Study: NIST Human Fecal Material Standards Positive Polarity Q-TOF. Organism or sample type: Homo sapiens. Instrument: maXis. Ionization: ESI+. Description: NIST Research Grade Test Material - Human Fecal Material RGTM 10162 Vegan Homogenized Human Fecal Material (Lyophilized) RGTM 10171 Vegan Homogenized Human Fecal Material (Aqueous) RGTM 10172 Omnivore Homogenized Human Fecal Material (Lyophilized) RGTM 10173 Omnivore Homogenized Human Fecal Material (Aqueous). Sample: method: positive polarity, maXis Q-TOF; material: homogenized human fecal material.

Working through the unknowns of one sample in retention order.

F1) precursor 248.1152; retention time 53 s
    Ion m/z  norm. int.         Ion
    74.0605           8   C3H8NO+
    84.0803          14   C5H10N+
    86.0979          18
    95.0515           7    C6H7O+
   100.0753           7  C5H10NO+
   110.0237           8  C5H4NO2+
   110.0708           8   C5H8N3+
   113.1078          12
   118.0649          24    C8H8N+
   119.0691           7
   130.0686          10
   141.1040          22
   142.0665           7
   144.0830          24
   146.0612          53   C9H8NO+
   147.0639          11
   149.1077           7 C9H13N2+ loss of C2HN3O2
   158.0639          22
   160.0730           9
   162.0942           7
   175.0881           8 C10H11N2O+ loss of CH3N3O
   182.0651          23
   187.0865           7
   187.1084           8
   188.0718          13
   189.1035          11
   202.0752          33
   203.0818          11
   214.0725          19 C10H8N5O+ loss of CH6O
   215.0802          45
   216.0909          12 C10H10N5O+ loss of CH4O
   217.0965          43
   218.0987          10
   230.1067          59 C11H12N5O+ loss of H2O
   231.1090          10
   248.1156         100 C11H14N5O2+ precursor
C11H14N5O2+; most likely C11H13N5O2 as [M+H]+. No structure assigned. A better scan would help confirm this. Estimated probability 0.75.
Candidates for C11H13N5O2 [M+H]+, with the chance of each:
CC(CO)c1cn2c3nc[nH]c3c(=O)n(C)c2n1 (in silico) 10%
something else 90%

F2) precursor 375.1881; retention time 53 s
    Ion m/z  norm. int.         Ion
    84.0449          15   C4H6NO+
    84.0793          16
    86.0970          52   C5H12N+
    87.0549          14  C3H7N2O+
   102.0551          30  C4H8NO2+
   110.0717          20   C5H8N3+
   116.0701          18
   120.0810          24   C8H10N+
   129.1048          28 C6H13N2O+
   130.0485          26
   130.0844          14
   132.0820          13   C9H10N+
   132.1033          26 C6H14NO2+
   136.0404          20  C7H6NO2+
   139.0555          12    C11H7+
   141.1021          12 C7H13N2O+
   146.0620          12   C9H8NO+
   146.0938          23 C5H12N3O2+
   147.0780          19 C5H11N2O3+
   155.0830          15 C7H11N2O2+
   157.0617          23 C6H9N2O3+
   159.0927          14 C10H11N2+
   181.0627          30 C8H9N2O3+
   185.1673          16 C10H21N2O+
   188.0706          29
   197.1285          13 C10H17N2O2+
   198.0878          14 C8H12N3O3+
   199.0711          15
   201.1238          19 C9H17N2O3+
   209.0578          16
   217.0831          18 C8H13N2O5+
   226.0882          14 C14H12NO2+
   233.1333          12
   243.1341          15
   373.1382          12
   373.2082         100
C15H27N4O7+; most likely C15H26N4O7 as [M+H]+. No structure assigned. Estimated probability 0.85.
Candidates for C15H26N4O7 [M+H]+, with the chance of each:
Glu-Asn-Leu, CC(C)CC(NC(=O)C(CC(N)=O)NC(=O)C(N)CCC(=O)O)C(=O)O 7%
Asn-Glu-Ile, CCC(C)C(NC(=O)C(CCC(=O)O)NC(=O)C(N)CC(N)=O)C(=O)O 7%
something else 86%

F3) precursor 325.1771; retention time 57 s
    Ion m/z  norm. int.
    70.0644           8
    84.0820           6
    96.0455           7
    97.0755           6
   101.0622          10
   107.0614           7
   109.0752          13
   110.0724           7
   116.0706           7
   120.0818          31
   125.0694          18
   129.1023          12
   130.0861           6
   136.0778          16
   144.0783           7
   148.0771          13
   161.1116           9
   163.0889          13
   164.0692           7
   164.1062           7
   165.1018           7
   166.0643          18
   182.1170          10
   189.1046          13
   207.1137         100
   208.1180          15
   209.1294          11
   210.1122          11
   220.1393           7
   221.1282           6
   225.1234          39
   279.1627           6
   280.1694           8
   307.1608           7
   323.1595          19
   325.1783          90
Candidate ion formulas, none certain: C16H25N2O5+ 0.27. Small ions: 116.0706 C5H10NO2+, 101.0622 C5H9O2+, 84.0820 C5H10N+, 70.0644 C4H8N+.

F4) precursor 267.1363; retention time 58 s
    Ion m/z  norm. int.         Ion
    84.0808          16   C5H10N+
    96.0470           9
   101.0637           9
   103.0527          15 C3H7N2O2+
   107.0516           9    C7H7O+
   110.0709          15
   120.0817          31   C8H10N+
   121.0679          24
   122.0717         100
   123.0770          10
   124.0704          10
   125.0711          27  C6H9N2O+
   126.0581           9
   129.1006          13
   132.0827           9   C9H10N+
   134.0959          13   C9H12N+
   135.0452           8   C8H7O2+
   135.0918           7  C8H11N2+
   136.0383           9
   136.0786          12
   138.0553          10  C7H8NO2+
   144.0496          45
   146.0950          20
   150.0648           8
   151.0887          17 C8H11N2O+
   163.1233           9 C10H15N2+
   165.0726           8
   165.1035          75 C9H13N2O+
   167.0817          28 C8H11N2O2+
   168.1393           9 C10H18NO+ loss of C3HNO3
   176.0733           9 C10H10NO2+ loss of C3H9NO2
   178.0922           9
   221.1323          13 C12H17N2O2+ loss of CH2O2
   251.1408          15
   265.1572          53
   267.1367          16 C13H19N2O4+ precursor
Tentative composition C13H19N2O4+. Estimated probability 0.65.
Candidates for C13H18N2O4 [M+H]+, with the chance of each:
H-Thr-Phe-OH, CC(O)C(N)C(=O)NC(Cc1ccccc1)C(=O)O 17%
something else 83%

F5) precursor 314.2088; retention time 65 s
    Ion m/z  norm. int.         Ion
    70.0651          21    C4H8N+
    72.0807          31   C4H10N+
    83.0506           9    C5H7O+
    83.0604           8   C4H7N2+
    84.0815          17   C5H10N+
    86.0986          11   C5H12N+
    95.0605          20   C5H7N2+
   101.0603          11   C5H9O2+
   110.0723         100   C5H8N3+
   111.0568          11  C5H7N2O+
   111.0741           9
   116.0712          34 C5H10NO2+
   120.0821          11   C8H10N+
   129.1033          11 C6H13N2O+
   136.0751          12  C8H10NO+
   141.0540           9
   141.1040           9 C7H13N2O+
   149.0616          17   C9H9O2+
   152.0717          12 C8H10NO2+
   156.0780          21 C6H10N3O2+
   157.0957          12
   165.0901           9
   171.1519          11 C9H19N2O+
   184.1126           8  C13H14N+
   185.0922           9 C8H13N2O3+
   188.0741           8
   197.1066          10
   197.1298          13 C10H17N2O2+
   208.0979          11
   215.1400           9 C10H19N2O3+ loss of C5H9NO
   229.1574          22 C11H21N2O3+ loss of C4H7NO
   268.1378           8
   268.2034          40 C14H26N3O2+ loss of CH2O2
   295.1663           9
   312.1658          12
   314.2081          61 C15H28N3O4+ precursor
Tentative composition C15H28N3O4+. Estimated probability 0.54.

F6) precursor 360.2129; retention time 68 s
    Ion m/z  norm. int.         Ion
    70.0638          10    C4H8N+
    74.0596           6   C3H8NO+
    84.0454          20   C4H6NO+
    84.0803          15   C5H10N+
    86.0604           9   C4H8NO+
    86.0967         100   C5H12N+
   102.0549          18  C4H8NO2+
   110.0719           8   C5H8N3+
   116.0714          14 C5H10NO2+
   129.1064           8
   132.1036           8 C6H14NO2+
   134.0974           6   C9H12N+
   140.0719          27 C7H10NO2+
   150.0943           8  C9H12NO+
   158.0860           7
   163.0778           7 C10H11O2+
   168.0699          11
   181.0988          16 C9H13N2O2+
   184.0814           7 C5H14NO6+
   185.0926           9 C8H13N2O3+
   197.1058           7
   197.1271          13
   199.1853          13
   200.1051           9 C8H14N3O3+
   203.1040          22 C8H15N2O4+
   209.0912           8
   224.1064           7
   229.1606          15
   232.1706           6 C15H22NO+
   233.0889           7
   243.1351           8 C11H19N2O4+
   245.1143           9 C10H17N2O5+
   247.1288           7 C10H19N2O5+
   256.1085           7
   270.0898           8
   273.1603           7
Tentative composition C16H30N3O6+. A better scan would help confirm this. Estimated probability 0.76.
Candidates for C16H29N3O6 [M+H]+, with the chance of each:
Leu-Glu-Val, CC(C)CC(N)C(=O)NC(CCC(=O)O)C(=O)NC(C(=O)O)C(C)C 15%
Ile-Glu-Val, CCC(C)C(N)C(=O)NC(CCC(=O)O)C(=O)NC(C(=O)O)C(C)C 7%
Glu-Ile-Val, CCC(C)C(NC(=O)C(N)CCC(=O)O)C(=O)NC(C(=O)O)C(C)C 4%
Leu-Asp-Ile, CCC(C)C(NC(=O)C(CC(=O)O)NC(=O)C(N)CC(C)C)C(=O)O 3%
something else 71%

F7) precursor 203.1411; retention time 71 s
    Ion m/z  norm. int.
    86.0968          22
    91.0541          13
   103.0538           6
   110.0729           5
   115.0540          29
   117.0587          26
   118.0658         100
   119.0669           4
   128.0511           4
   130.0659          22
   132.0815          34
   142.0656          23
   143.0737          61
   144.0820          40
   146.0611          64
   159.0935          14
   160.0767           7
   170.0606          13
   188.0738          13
Tentatively Ala-Leu, CC(C)CC(NC(=O)C(C)N)C(=O)O or a related isomer (C9H18N2O3, [M+H]+). Some main peaks are unassigned, so the spectrum may be mixed.

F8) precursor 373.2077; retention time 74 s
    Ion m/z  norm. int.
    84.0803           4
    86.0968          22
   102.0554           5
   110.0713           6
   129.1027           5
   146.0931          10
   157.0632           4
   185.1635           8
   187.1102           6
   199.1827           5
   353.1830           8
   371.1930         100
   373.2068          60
C16H29N4O6+; most likely C16H28N4O6 as [M+H]+. No structure assigned.

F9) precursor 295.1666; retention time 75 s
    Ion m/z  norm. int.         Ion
    84.0816          11   C5H10N+
    86.0968          13   C5H12N+
    91.0543          14     C7H7+
    95.0596           5   C5H7N2+
    97.0764           7   C5H9N2+
   101.0686           5
   110.0706           8
   114.0555           4  C5H8NO2+
   119.0508          17    C8H7O+
   120.0820          54   C8H10N+
   123.0939           6  C7H11N2+
   129.1052          11
   130.0641           5
   133.0791          15
   136.0768         100  C8H10NO+
   137.0804          10
   141.0665           6 C6H9N2O2+
   149.1090          16  C9H13N2+
   152.0737           5
   159.0910           5 C10H11N2+
   165.0596           6
   166.0889          14 C9H12NO2+
   176.0733           7 C10H10NO2+
   177.1050          13 C10H13N2O+
   179.0819           6 C9H11N2O2+
   187.0851           5
   195.1147          39 C10H15N2O2+
   197.1299          12 C10H17N2O2+ loss of C5H6O2
   202.0864           5 C12H12NO2+ loss of C3H11NO2
   209.0414           4
   231.1181           5
   232.1012           7 C13H14NO3+ loss of C2H9NO
   251.1413           5 C13H19N2O3+ loss of C2H4O
   260.1067          15
   293.1495          13
   295.1675          46 C15H23N2O4+ precursor
Tentatively H-Tyr-Leu-OH, CC(C)CC(NC(=O)C(N)Cc1ccc(O)cc1)C(=O)O or a related isomer (C15H22N2O4, [M+H]+). Likely class: Carboxylic acids and derivatives. Estimated probability 0.60.
Candidates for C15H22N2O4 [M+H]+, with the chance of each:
H-Tyr-Ile-OH, CCC(C)C(NC(=O)C(N)Cc1ccc(O)cc1)C(=O)O 10%
H-Tyr-Leu-OH, CC(C)CC(NC(=O)C(N)Cc1ccc(O)cc1)C(=O)O 5%
something else 85%

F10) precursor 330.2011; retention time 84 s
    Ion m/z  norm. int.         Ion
    70.0660          21    C4H8N+
    84.0817          29   C5H10N+
    86.0962          64   C5H12N+
    87.0462          14   C4H7O2+
   101.0722          14  C4H9N2O+
   102.0557          22  C4H8NO2+
   103.0396          28   C4H7O3+
   105.0352          49    C7H5O+
   110.0716          58   C5H8N3+
   112.0864          17  C5H10N3+
   116.0709          53 C5H10NO2+
   120.0809          34   C8H10N+
   123.0827          15   C8H11O+
   129.1049          28 C6H13N2O+
   130.0872          22 C6H12NO2+
   149.0611         100   C9H9O2+
   154.0892          16 C8H12NO2+
   156.0818          15  C11H10N+
   171.1129          14 C8H15N2O2+
   172.0953          15
   179.0937          18  C7H15O5+
   180.1044          17 C10H14NO2+
   187.1085          16 C8H15N2O3+
   187.1449          59 C9H19N2O2+
   198.0728          14
   202.1193          16 C8H16N3O3+
   210.1194          15
   211.0667          14
   211.1167          21
   227.0878          14
   229.1561          43 C11H21N2O3+
   231.0976          16 C9H15N2O5+ loss of C6H13N
   265.1708          17
   283.1729          53
   328.1443          16
   328.1895          29
C15H28N3O5+; most likely C15H27N3O5 as [M+H]+. No structure assigned. A better scan would help confirm this. Estimated probability 0.89.

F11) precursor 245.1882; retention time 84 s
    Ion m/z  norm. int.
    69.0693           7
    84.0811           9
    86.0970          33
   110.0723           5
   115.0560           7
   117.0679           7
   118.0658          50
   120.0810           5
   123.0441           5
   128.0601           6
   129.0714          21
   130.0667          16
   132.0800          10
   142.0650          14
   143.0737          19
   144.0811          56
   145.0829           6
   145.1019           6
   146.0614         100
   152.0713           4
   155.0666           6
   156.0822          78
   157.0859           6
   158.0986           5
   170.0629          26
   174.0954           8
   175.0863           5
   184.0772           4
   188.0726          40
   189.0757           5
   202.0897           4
Tentative composition C12H25N2O3+. A better scan would help confirm this. Some main peaks are unassigned, so the spectrum may be mixed.

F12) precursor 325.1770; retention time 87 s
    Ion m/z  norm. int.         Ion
    70.0656           5    C4H8N+
    83.0507           5    C5H7O+
    84.0807          10   C5H10N+
   101.0603           7   C5H9O2+
   107.0613           7   C6H7N2+
   110.0699           8
   120.0824          14   C8H10N+
   125.0701           8  C6H9N2O+
   127.0441           4
   132.0781           4
   136.0786           7
   146.0622           5   C9H8NO+
   164.1086           7 C10H14NO+
   166.0658           4   C12H8N+
   166.0840           4
   179.1182           5 C10H15N2O+
   189.1049          16 C11H13N2O+
   191.0726           4 C11H11O3+
   192.1066           5
   195.1157           5 C10H15N2O2+
   207.1146         100 C11H15N2O2+
   208.1181          12
   210.1137          28 C11H16NO3+
   225.1263          25 C11H17N2O3+
   279.1719           7 C15H23N2O3+ loss of CH2O2
   283.1817           4
   307.1729           4
   323.1635           5
   325.1771          66 C16H25N2O5+ precursor
Tentative composition C16H25N2O5+. A better scan would help confirm this. Estimated probability 0.68.

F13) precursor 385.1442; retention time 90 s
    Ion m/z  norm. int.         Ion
   110.0716          28
   112.0848           6
   120.0818           5   C8H10N+
   136.0777           7  C8H10NO+
   148.0532           8
   148.0764           4  C9H10NO+
   156.0785          20
   171.1496           5 C9H19N2O+
   176.0817           6
   181.0870          41 C10H13O3+
   182.0923           4
   191.0952           8
   194.0423          32
   195.0437           7
   195.1026           9 C11H15O3+
   196.0563          13
   204.0243           7
   205.0867          14 C12H13O3+
   206.0884           7
   207.1023           7 C12H15O3+
   210.0354           4
   221.1085           6 C15H13N2+
   222.1152          12
   225.0593          27 C11H13O3S+
   227.0765           7 C11H15O3S+
   234.1082           5
   237.0592         100 C12H13O3S+
   238.0619          14
   239.0597           6 C8H15O6S+
   295.0887           7
   297.1576          10
   314.1054           5 C14H20NO5S+ loss of C3H5NO
   326.1096          13 C15H20NO5S+ loss of C2H5NO
   340.2233          18
   341.2251           9
Tentative composition C17H25N2O6S+. A better scan would help confirm this. Estimated probability 0.66.

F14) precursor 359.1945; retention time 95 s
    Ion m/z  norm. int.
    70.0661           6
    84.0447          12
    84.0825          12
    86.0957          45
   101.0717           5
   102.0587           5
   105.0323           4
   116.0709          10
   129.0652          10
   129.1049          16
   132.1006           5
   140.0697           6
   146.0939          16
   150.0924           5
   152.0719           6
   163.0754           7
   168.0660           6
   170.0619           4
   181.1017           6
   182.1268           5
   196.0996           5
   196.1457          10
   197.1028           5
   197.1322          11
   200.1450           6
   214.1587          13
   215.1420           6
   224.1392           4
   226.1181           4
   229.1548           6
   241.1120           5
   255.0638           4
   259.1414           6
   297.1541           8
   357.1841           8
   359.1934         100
Small ions: 129.1049 C6H13N2O+, 116.0709 C5H10NO2+, 101.0717 C4H9N2O+, 86.0957 C5H12N+, 84.0825 C5H10N+, 70.0661 C4H8N+. Often a marker: 86.0957 (leucine or isoleucine immonium), 84.0825 (lysine or pipecolate immonium); isomers are possible.

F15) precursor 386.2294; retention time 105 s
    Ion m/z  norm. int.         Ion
    83.0619           4   C4H7N2+
    86.0971           5   C5H12N+
    95.0604           9   C5H7N2+
   110.0718          74   C5H8N3+
   111.0751           4
   112.0871           4  C5H10N3+
   136.0759           4  C8H10NO+
   146.0928           4 C5H12N3O2+
   156.0784          37 C6H10N3O2+
   159.1123           5 C7H15N2O2+
   171.1484           4 C9H19N2O+
   181.0875          38 C10H13O3+
   182.0924           7
   191.0953           4
   193.0321           4
   194.0420          15 C4H8N3O6+
   195.1033           5 C11H15O3+
   196.0565          11 C4H10N3O6+
   204.0236           5
   205.0894           6
   206.0907           7
   207.0934           4 C14H11N2+
   221.1072           5
   222.0347           4
   222.1135           5 C12H16NO3+
   225.0603          12
   227.0738           5
   237.0597          79
   238.0638           6
   239.0584           5
   297.1562           7
   326.1068           6
   340.2246          59 C17H30N3O4+ loss of CH2O2
   341.2278          14
   342.2377          10 C17H32N3O4+ loss of CO2
   386.2295         100 C18H32N3O6+ precursor
Tentative composition C18H32N3O6+. A better scan would help confirm this. Estimated probability 0.75.
